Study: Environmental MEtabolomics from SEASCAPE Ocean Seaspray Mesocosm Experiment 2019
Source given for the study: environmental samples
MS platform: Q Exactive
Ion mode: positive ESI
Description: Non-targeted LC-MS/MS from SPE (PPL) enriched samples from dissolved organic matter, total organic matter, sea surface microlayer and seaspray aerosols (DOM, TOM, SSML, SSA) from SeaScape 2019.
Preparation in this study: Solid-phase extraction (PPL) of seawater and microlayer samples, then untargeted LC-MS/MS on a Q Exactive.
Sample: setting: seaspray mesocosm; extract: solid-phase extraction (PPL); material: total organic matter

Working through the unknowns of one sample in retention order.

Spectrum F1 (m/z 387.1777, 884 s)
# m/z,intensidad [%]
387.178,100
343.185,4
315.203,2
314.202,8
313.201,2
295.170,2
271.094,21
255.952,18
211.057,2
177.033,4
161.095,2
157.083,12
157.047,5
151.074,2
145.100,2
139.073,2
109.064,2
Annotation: Tentative composition C20H28NaO6+. Confidence 0.68.
Annotated peaks: m/z 387.178 precursor | m/z 295.170 C20H23O2+ loss of H5NaO4 | m/z 271.094 C14H16NaO4+ | m/z 211.057 C8H12NaO5+ | m/z 161.095 C11H13O+ | m/z 157.083 C6H14NaO3+ | m/z 157.047 C5H10NaO4+ | m/z 145.100 C11H13+ | m/z 139.073 C6H12NaO2+ | m/z 109.064 C7H9O+

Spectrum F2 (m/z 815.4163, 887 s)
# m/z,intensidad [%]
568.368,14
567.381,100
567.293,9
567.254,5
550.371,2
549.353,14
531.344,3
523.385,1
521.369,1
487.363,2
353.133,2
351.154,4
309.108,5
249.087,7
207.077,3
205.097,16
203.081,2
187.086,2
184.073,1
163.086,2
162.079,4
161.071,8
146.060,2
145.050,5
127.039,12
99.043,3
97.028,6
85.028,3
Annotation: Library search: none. No formula scored well. By mass alone: 127.039 C6H7O3+, 97.028 C5H5O2+.

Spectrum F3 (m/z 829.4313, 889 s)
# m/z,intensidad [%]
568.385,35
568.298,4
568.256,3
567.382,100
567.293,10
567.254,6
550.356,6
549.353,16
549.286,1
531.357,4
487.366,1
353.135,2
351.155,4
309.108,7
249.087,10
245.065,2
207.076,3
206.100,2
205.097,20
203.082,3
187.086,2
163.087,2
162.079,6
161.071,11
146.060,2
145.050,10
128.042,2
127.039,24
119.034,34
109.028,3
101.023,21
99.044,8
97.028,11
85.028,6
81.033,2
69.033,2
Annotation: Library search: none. No formula scored well. By mass alone: 145.050 C6H9O4+, 127.039 C6H7O3+, 119.034 C4H7O4+, 101.023 C4H5O3+, 99.044 C5H7O2+, 97.028 C5H5O2+, 85.028 C4H5O2+.

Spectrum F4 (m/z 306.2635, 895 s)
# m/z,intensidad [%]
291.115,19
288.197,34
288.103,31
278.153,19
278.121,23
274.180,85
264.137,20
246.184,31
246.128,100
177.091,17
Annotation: Tentative composition C16H36NO4+. A better scan would help confirm this.

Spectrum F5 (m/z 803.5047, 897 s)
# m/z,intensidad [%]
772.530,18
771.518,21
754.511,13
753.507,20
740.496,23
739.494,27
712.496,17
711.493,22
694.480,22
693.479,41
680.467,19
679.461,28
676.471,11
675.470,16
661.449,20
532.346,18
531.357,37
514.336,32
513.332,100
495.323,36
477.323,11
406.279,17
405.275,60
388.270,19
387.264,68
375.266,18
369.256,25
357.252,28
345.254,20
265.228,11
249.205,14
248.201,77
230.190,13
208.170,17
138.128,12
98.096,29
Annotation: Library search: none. No formula scored well. By mass alone: 138.128 C9H16N+, 98.096 C6H12N+.

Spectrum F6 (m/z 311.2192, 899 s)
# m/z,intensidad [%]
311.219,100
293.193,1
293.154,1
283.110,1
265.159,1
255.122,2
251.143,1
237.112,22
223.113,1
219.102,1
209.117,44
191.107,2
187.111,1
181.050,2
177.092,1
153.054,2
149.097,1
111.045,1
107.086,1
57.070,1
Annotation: Tentative composition C16H32NaO4+. This ion alone may not settle the call.

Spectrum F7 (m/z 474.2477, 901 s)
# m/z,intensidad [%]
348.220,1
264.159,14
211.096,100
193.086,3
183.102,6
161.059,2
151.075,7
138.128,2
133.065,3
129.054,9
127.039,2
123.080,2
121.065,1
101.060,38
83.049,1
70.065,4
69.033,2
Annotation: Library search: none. Formula candidates: C26H36NO7+ (score 0.81, explains 97%). Assuming C26H36NO7+: fragment formulas: 264.159 C15H22NO3+, 211.096 C11H15O4+, 183.102 C10H15O3+, 151.075 C9H11O2+, 129.054 C6H9O3+, 101.060 C5H9O2+.

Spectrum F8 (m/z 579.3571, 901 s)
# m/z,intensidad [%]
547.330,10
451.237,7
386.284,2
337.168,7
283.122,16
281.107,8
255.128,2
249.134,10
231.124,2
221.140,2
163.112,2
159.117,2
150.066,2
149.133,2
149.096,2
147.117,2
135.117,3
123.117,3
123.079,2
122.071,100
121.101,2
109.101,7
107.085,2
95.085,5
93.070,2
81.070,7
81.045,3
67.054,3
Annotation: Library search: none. Formula candidates: C30H51N4O5S+ (score 0.38, explains 100%). By mass alone: 122.071 C6H8N3+, 109.101 C8H13+, 95.085 C7H11+, 81.070 C6H9+.

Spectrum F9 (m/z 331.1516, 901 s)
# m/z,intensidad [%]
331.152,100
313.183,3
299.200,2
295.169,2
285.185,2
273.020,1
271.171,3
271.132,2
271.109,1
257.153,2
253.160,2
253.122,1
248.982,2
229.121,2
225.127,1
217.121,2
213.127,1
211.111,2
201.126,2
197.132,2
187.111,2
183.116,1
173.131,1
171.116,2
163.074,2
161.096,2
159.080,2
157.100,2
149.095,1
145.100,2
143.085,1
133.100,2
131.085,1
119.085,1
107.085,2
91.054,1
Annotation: Tentative composition C17H24NaO5+. Confidence 0.83.
Annotated peaks: m/z 331.152 precursor | m/z 271.132 C17H19O3+ loss of H5NaO2 | m/z 257.153 C17H21O2+ loss of H3NaO3 | m/z 253.122 C17H17O2+ loss of H7NaO3 | m/z 229.121 C13H18NaO2+ | m/z 225.127 C16H17O+ | m/z 217.121 C14H17O2+ | m/z 213.127 C15H17O+ | m/z 211.111 C15H15O+ | m/z 201.126 C14H17O+ | m/z 197.132 C15H17+ | m/z 187.111 C13H15O+ | m/z 183.116 C14H15+ | m/z 171.116 C13H15+ | m/z 163.074 C10H11O2+ | m/z 161.096 C11H13O+ | m/z 159.080 C11H11O+ | m/z 149.095 C10H13O+ | m/z 145.100 C11H13+ | m/z 143.085 C11H11+ | m/z 133.100 C10H13+ | m/z 131.085 C10H11+ | m/z 119.085 C9H11+ | m/z 107.085 C8H11+ | m/z 91.054 C7H7+

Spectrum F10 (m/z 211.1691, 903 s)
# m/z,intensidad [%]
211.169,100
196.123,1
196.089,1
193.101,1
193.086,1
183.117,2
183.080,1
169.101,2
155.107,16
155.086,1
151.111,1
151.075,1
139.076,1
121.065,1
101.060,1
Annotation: C13H23O2+; most likely C13H22O2 as [M+H]+. No structure assigned. Confidence 0.83.
Annotated peaks: m/z 211.169 precursor | m/z 155.107 C9H15O2+ loss of C4H8 | m/z 139.076 C8H11O2+ loss of C5H12 | m/z 101.060 C5H9O2+

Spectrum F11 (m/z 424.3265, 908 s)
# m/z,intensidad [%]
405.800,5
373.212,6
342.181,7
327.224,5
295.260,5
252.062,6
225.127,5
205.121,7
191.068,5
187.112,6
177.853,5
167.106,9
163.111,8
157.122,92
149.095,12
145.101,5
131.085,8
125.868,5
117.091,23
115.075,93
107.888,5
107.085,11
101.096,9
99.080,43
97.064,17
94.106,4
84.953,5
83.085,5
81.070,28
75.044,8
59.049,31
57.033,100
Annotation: [M+NH4]+ of C21H42O7; best candidate, uncertain: C=CCOCC(C)OCC(C)OCC(C)OCC(C)OCC(C)OCC(C)O. Class: Organooxygen compounds. Confidence 0.60.
Structure candidates for C21H42O7 [M+NH4]+, most likely first: C=CCOCC(C)OCC(C)OCC(C)OCC(C)OCC(C)OCC(C)O, p=60% | C=CCOC(C)COC(C)COC(C)COC(C)COC(C)COC(C)CO (in silico), p=3% | not listed, p=37%
Annotated peaks: m/z 205.121 C13H17O2+ | m/z 187.112 C13H15O+ | m/z 167.106 C10H15O2+ | m/z 163.111 C11H15O+ | m/z 157.122 C9H17O2+ | m/z 149.095 C10H13O+ | m/z 145.101 C11H13+ | m/z 131.085 C10H11+ | m/z 117.091 C6H13O2+ | m/z 115.075 C6H11O2+ | m/z 107.085 C8H11+ | m/z 101.096 C6H13O+ | m/z 99.080 C6H11O+ | m/z 97.064 C6H9O+ | m/z 83.085 C6H11+ | m/z 81.070 C6H9+ | m/z 75.044 C3H7O2+ | m/z 59.049 C3H7O+ | m/z 57.033 C3H5O+

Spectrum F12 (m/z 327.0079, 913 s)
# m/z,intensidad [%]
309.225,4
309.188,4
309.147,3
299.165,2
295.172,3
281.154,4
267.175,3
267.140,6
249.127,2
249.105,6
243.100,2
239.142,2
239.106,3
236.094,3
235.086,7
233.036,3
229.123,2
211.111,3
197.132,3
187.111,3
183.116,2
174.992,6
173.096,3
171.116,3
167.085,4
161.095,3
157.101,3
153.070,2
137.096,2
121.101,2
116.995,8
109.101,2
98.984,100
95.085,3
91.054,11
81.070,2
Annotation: C9H19Cl3O4P+; most likely C9H18Cl3O4P as [M+H]+. No structure assigned. Confidence 0.72.
Annotated peaks: m/z 91.054 C7H7+

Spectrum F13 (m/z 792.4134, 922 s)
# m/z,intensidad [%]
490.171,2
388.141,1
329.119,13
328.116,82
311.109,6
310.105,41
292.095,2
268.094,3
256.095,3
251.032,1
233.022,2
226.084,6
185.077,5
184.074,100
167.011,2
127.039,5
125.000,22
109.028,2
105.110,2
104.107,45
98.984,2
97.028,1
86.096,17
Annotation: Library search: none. No formula scored well. By mass alone: 127.039 C6H7O3+, 104.107 C5H14NO+, 86.096 C5H12N+. Possible markers: 104.107 (choline).

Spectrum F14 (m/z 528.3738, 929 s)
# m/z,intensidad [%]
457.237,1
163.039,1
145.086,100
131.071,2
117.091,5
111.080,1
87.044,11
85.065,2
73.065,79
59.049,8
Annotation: C25H54NO10+; most likely C25H50O10 as [M+NH4]+. No structure assigned. Confidence 0.84.
Annotated peaks: m/z 145.086 C7H13O3+ | m/z 117.091 C6H13O2+ | m/z 87.044 C4H7O2+ | m/z 73.065 C4H9O+ | m/z 59.049 C3H7O+

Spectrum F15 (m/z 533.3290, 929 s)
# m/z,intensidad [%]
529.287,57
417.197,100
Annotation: Tentative composition C25H50NaO10+. This ion alone may not settle the call.

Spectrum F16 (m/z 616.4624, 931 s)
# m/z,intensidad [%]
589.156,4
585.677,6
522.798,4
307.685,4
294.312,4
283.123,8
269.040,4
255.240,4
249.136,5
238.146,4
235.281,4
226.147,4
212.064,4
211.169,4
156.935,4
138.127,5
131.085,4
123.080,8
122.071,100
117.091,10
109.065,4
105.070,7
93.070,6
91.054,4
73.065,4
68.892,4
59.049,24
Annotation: Tentative composition C30H66NO11+. A better scan would help confirm this.
